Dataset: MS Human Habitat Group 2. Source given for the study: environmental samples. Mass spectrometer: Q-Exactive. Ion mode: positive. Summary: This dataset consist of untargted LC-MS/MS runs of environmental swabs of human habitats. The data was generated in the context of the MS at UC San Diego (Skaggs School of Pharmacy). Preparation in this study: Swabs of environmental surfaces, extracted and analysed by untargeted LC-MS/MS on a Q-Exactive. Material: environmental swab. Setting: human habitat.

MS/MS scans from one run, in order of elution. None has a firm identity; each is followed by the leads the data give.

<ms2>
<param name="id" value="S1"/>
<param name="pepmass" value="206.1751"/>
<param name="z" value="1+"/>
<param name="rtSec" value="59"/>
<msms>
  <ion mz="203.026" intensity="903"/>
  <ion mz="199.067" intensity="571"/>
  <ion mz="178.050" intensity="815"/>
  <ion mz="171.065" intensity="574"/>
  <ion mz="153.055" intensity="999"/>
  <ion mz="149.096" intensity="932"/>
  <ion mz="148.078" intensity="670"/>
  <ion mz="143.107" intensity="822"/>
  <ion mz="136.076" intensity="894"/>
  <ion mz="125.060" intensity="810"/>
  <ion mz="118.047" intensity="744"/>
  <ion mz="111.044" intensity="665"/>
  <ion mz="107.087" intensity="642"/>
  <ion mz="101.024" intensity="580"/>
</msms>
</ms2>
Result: Ion formula probably C10H24NO3+. Much of the strong signal is not assigned to this ion.

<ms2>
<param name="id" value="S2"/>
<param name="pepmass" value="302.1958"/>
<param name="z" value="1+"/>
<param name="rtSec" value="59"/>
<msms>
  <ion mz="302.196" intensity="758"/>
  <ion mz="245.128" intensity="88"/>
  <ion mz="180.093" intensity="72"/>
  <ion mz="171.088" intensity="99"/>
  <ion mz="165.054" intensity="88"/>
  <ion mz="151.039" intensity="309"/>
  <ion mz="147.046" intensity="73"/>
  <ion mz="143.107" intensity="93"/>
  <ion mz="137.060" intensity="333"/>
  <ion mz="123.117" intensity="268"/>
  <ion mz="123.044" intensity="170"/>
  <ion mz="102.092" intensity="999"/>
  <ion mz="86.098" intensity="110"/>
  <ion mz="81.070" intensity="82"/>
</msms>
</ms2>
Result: Tentatively CC1(C)CC(OC(=O)CCC(=O)O)CC(C)(C)N1CCO (C15H27NO5, [M+H]+). Estimated probability 0.67.
Structure candidates for C15H27NO5 [M+H]+, most likely first: CC1(C)CC(OC(=O)CCC(=O)O)CC(C)(C)N1CCO 0.67 | something else 0.33
Annotated peaks: m/z 81.070 C6H9+ | m/z 102.092 C5H12NO+ | m/z 123.044 C7H7O2+ (loss of C8H21NO3) | m/z 123.117 C9H15+ (loss of C6H13NO5) | m/z 137.060 C8H9O2+ (loss of C7H19NO3) | m/z 143.107 C8H15O2+ (loss of C7H13NO3) | m/z 151.039 C8H7O3+ (loss of C7H21NO2) | m/z 165.054 C9H9O3+ (loss of C6H19NO2) | m/z 302.196 precursor

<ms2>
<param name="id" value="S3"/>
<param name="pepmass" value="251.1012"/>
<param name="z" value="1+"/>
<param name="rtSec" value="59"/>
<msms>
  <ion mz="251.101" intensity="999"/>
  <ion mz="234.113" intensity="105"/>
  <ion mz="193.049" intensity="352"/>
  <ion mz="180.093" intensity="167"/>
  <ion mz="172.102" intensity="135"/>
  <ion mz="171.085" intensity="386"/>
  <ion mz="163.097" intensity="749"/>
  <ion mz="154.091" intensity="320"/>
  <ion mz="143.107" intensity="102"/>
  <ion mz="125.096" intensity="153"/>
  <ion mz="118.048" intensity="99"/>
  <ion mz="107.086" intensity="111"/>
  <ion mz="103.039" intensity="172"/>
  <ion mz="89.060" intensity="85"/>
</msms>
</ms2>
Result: Ion formula probably C10H16N2NaO4+. A better scan would help confirm this.

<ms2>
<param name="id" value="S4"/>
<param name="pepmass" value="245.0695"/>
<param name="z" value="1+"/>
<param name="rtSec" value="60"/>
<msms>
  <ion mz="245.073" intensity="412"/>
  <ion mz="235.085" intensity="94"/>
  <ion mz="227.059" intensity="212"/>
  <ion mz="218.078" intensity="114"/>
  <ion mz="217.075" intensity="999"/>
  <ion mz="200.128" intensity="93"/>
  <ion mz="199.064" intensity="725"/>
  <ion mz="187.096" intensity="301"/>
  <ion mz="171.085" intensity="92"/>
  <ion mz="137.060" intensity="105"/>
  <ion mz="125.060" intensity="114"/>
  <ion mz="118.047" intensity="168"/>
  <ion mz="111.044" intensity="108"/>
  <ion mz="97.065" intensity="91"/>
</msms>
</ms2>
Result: Reads as metal adduct ion. A better scan would help confirm this. Estimated probability 0.83.

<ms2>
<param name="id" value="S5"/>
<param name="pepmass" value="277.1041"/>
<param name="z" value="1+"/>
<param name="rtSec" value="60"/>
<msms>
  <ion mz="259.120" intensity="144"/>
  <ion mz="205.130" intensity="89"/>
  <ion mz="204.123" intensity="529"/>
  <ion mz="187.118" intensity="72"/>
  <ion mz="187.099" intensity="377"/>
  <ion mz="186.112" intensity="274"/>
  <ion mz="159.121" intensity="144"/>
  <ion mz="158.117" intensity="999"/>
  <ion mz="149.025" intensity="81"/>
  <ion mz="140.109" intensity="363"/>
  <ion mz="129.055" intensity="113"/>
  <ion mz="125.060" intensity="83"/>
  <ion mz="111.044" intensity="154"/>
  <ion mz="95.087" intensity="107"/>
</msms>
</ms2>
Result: Low-mass fragments fit 129.055 C6H9O3+, 125.060 C7H9O2+, 111.044 C6H7O2+.

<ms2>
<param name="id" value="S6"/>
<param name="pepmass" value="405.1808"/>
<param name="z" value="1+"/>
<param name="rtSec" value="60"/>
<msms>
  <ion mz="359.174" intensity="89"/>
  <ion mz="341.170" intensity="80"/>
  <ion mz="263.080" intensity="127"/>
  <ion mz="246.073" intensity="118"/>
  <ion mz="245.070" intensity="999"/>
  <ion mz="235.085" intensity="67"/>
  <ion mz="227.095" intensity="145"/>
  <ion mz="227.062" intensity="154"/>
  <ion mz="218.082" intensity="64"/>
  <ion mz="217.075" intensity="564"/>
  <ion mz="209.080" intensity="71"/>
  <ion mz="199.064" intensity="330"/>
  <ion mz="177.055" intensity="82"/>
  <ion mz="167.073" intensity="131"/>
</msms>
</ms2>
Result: Ranked ion formulas (unconfirmed): C16H29N4O6S+ (92% of fragment height).

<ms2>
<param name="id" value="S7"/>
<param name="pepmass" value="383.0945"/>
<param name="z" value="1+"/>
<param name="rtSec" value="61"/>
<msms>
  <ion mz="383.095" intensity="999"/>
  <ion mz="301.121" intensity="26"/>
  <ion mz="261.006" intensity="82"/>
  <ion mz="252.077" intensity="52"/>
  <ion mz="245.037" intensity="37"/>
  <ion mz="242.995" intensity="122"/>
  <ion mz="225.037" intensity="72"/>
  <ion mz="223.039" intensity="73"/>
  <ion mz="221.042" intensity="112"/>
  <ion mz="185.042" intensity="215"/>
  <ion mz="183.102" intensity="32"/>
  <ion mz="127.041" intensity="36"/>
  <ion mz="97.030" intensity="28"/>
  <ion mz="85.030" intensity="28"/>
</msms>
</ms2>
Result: C15H20NaO10+; most likely C15H20O10 as [M+Na]+. No structure assigned. Estimated probability 0.80.
Structure candidates for C15H20O10 [M+Na]+, most likely first: COc1cc(OC)c(OC2OC(CO)C(O)C(O)C2O)c(C(=O)O)c1 0.09 | Glucosyringic acid, COc1cc(C(=O)O)cc(OC)c1OC1OC(CO)C(O)C(O)C1O 0.04 | COc1cc(C(=O)O)cc(CO)c1OC1OC(CO)C(O)C(O)C1O 0.04 | something else 0.83
Annotated peaks: m/z 183.102 C10H15O3+ (loss of C5H5NaO7) | m/z 185.042 C6H10NaO5+ (loss of C9H10O5) | m/z 221.042 C9H10NaO5+ (loss of C6H10O5) | m/z 225.037 C8H10NaO6+ (loss of C7H10O4) | m/z 383.095 precursor

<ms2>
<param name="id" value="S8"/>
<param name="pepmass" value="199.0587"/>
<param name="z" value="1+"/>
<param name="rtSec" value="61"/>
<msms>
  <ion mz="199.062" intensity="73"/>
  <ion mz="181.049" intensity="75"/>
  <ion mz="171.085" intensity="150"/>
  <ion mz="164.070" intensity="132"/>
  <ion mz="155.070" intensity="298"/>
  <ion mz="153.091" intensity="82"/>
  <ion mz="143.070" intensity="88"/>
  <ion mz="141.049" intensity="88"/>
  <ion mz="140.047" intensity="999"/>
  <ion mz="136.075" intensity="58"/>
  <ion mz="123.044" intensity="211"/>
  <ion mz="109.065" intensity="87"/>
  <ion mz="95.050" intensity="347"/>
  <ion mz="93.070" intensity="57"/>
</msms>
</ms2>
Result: Tentatively Syringic acid, COc1cc(C(=O)O)cc(OC)c1O or a related isomer (C9H10O5, [M+H]+). Class: Benzene and substituted derivatives. Estimated probability 0.53.
Structure candidates for C9H10O5 [M+H]+, most likely first: Syringic acid, COc1cc(C(=O)O)cc(OC)c1O 0.25 | 3-Hydroxy-4,5-dimethoxybenzoic acid, COc1cc(C(=O)O)cc(O)c1OC 0.16 | something else 0.59
Annotated peaks: m/z 93.070 C7H9+ (loss of C2H2O5) | m/z 95.050 C6H7O+ (loss of C3H4O4) | m/z 109.065 C7H9O+ (loss of C2H2O4) | m/z 123.044 C7H7O2+ (loss of C2H4O3) | m/z 140.047 C7H8O3+• | m/z 143.070 C7H11O3+ (loss of C2O2) | m/z 155.070 C8H11O3+ (loss of CO2) | m/z 181.049 C9H9O4+ (loss of H2O) | m/z 199.062 precursor

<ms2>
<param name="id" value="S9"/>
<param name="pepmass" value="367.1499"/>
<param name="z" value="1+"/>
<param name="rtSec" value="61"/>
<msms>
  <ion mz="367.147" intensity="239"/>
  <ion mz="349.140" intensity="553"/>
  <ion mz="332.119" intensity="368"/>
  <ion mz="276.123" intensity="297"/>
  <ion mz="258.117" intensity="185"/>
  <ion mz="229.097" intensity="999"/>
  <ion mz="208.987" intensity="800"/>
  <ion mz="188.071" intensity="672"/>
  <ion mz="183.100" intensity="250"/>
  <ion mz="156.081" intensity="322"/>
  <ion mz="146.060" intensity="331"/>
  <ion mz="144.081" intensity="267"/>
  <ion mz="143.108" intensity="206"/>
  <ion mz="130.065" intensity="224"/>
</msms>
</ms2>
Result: C17H23N2O7+; most likely C17H22N2O7 as [M+H]+. No structure assigned. Estimated probability 0.78.
Structure candidates for C17H22N2O7 [M+H]+, most likely first: 1-beta-D-Glucopyranosyl-L-tryptophan, NC(Cc1cn(C2OC(CO)C(O)C(O)C2O)c2ccccc12)C(=O)O 0.16 | something else 0.84
Annotated peaks: m/z 130.065 C9H8N+ | m/z 144.081 C10H10N+ | m/z 146.060 C9H8NO+ | m/z 156.081 C11H10N+ | m/z 188.071 C11H10NO2+ (loss of C6H13NO5) | m/z 229.097 C13H13N2O2+ (loss of C4H10O5) | m/z 276.123 C15H18NO4+ (loss of C2H5NO3) | m/z 349.140 C17H21N2O6+ (loss of H2O) | m/z 367.147 precursor

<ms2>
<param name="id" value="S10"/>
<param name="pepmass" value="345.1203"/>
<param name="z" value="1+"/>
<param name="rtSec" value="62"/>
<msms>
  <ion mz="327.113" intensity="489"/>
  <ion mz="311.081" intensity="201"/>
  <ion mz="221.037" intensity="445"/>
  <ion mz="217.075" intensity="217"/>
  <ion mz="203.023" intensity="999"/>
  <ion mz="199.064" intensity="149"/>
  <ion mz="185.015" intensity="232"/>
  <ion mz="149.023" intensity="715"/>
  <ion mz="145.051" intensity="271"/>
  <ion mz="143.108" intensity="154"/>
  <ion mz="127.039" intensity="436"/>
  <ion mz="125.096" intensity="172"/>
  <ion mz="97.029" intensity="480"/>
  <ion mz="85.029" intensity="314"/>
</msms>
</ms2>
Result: Mass differences fit C6H10O4 to 199.064. Low-mass fragments fit 127.039 C6H7O3+, 97.029 C5H5O2+, 85.029 C4H5O2+.

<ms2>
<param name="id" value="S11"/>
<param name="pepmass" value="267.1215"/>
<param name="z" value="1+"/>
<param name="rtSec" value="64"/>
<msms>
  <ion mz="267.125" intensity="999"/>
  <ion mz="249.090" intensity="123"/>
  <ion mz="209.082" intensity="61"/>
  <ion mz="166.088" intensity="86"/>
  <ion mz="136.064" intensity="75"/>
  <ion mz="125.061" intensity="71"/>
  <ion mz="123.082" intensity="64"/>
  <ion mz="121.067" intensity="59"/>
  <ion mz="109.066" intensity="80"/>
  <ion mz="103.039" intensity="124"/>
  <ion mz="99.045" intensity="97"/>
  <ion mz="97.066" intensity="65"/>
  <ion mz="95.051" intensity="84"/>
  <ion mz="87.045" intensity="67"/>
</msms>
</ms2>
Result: Low-mass fragments fit 103.039 C4H7O3+, 99.045 C5H7O2+.

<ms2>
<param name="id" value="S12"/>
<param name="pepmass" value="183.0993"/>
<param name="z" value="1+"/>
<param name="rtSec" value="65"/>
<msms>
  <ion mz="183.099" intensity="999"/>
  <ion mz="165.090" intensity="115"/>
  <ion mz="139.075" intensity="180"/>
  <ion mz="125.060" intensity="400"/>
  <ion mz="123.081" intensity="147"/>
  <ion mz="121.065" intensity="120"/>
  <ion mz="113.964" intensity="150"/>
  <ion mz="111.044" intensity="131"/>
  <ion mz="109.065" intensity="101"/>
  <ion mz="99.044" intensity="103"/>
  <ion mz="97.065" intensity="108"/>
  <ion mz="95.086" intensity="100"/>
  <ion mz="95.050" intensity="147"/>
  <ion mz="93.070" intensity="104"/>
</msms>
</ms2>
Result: Low-mass fragments fit 125.060 C7H9O2+, 111.044 C6H7O2+, 109.065 C7H9O+.

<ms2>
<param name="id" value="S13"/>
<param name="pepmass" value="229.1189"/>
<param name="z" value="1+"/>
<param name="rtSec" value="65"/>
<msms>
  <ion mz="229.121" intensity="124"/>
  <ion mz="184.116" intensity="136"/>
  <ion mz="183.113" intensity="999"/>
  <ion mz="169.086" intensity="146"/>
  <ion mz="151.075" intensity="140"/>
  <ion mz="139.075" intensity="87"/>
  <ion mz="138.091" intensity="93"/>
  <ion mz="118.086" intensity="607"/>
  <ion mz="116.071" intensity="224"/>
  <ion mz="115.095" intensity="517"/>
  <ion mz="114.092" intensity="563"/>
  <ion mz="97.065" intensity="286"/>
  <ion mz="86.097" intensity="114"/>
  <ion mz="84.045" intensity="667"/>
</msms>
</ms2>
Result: Tentatively Pyroglutamylvaline, CC(C)C(NC(=O)C1CCC(=O)N1)C(=O)O or a related isomer (C10H16N2O4, [M+H]+). Class: Carboxylic acids and derivatives. Estimated probability 0.51.
Annotated peaks: m/z 84.045 C4H6NO+ (loss of C6H11NO3) | m/z 86.097 C5H12N+ (loss of C5H5NO4) | m/z 97.065 C6H9O+ (loss of C4H8N2O3) | m/z 114.092 C6H12NO+ (loss of C4H5NO3) | m/z 116.071 C5H10NO2+ (loss of C5H7NO2) | m/z 118.086 C5H12NO2+ (loss of C5H5NO2) | m/z 138.091 C8H12NO+ (loss of C2H5NO3) | m/z 139.075 C8H11O2+ (loss of C2H6N2O2) | m/z 151.075 C9H11O2+ (loss of CH6N2O2) | m/z 169.086 C9H13O3+ (loss of CH4N2O) | m/z 183.113 C9H15N2O2+ (loss of CH2O2) | m/z 229.121 precursor

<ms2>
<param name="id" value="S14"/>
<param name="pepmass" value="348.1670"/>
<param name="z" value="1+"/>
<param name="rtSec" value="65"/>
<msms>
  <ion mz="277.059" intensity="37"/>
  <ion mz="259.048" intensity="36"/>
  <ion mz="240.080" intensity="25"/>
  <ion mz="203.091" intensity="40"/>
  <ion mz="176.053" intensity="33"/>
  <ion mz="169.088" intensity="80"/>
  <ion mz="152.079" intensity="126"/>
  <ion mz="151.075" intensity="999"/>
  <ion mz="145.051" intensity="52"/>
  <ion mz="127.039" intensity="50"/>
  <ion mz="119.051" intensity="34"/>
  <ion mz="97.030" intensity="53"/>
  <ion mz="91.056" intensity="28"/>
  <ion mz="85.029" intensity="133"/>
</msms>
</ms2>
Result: Tentatively COc1cc(CCO)ccc1OC1OC(CO)C(O)C(O)C1O or a related isomer (C15H22O8, [M+NH4]+). A better scan would help confirm this. Estimated probability 0.63.
Structure candidates for C15H22O8 [M+NH4]+, most likely first: COc1cc(CCO)ccc1OC1OC(CO)C(O)C(O)C1O 0.09 | COc1cc(CCOC2OC(CO)C(O)C(O)C2O)ccc1O 0.06 | something else 0.85
Annotated peaks: m/z 85.029 C4H5O2+ | m/z 127.039 C6H7O3+ | m/z 151.075 C9H11O2+ (loss of C6H15NO6)

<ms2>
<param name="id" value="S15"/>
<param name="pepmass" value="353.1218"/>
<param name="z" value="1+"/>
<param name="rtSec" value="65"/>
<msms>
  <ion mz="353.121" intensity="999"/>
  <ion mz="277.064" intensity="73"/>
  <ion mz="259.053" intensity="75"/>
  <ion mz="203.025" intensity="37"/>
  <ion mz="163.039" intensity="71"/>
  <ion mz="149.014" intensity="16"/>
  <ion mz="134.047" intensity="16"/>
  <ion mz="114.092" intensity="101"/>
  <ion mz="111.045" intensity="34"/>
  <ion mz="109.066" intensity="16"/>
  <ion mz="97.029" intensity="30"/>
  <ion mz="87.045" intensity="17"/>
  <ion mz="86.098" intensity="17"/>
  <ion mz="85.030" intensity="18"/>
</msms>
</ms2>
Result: Low-mass fragments fit 114.092 C6H12NO+, 109.066 C7H9O+.
